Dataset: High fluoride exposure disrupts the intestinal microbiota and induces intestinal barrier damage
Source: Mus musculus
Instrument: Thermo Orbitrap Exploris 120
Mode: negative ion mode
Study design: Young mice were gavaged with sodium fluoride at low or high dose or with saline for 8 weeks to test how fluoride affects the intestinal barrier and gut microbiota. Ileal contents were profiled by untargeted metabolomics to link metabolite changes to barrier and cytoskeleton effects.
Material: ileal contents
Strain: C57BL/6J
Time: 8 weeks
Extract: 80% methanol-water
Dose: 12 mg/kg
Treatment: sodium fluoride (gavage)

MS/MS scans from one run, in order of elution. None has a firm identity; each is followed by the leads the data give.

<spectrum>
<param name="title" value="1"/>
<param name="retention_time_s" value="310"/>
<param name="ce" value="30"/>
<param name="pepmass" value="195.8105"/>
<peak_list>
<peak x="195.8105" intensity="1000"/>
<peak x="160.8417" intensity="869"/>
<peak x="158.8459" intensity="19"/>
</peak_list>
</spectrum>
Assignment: Reads as inorganic or metal-containing ion.

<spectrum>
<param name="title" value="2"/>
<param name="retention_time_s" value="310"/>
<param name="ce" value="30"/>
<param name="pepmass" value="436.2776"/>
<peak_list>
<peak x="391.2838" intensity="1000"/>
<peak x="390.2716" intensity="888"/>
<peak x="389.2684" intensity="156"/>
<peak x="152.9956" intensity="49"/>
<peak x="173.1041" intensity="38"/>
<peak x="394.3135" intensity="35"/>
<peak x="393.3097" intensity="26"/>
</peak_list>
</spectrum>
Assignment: Neutral losses: CH2O2 to 390.2716. Composition C25H39O6-; not identified further. The selected precursor is its M+1 isotope peak.

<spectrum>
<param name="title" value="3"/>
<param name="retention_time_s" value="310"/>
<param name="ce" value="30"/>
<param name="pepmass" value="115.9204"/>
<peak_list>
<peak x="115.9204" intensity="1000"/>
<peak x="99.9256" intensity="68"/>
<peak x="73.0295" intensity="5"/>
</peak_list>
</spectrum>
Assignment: Reads as inorganic or metal-containing ion. A better scan would help confirm this.
